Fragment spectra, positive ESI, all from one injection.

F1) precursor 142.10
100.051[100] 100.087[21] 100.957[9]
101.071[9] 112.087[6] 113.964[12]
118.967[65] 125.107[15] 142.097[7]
No annotation. Elutes at 9.8 min.

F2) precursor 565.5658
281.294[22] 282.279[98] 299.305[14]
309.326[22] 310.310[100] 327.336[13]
Unassigned. Elutes at 10.0 min.

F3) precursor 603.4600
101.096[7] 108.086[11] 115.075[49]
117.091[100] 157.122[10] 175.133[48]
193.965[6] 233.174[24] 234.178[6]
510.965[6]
Low-mass fragments fit 117.091 C6H13O2+, 101.096 C6H13O+. Elutes at 10.1 min.

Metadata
Acquired on: qExactive
Method: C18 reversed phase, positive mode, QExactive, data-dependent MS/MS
Run type: blank
Study: Fermentation Festival Samples GNPS
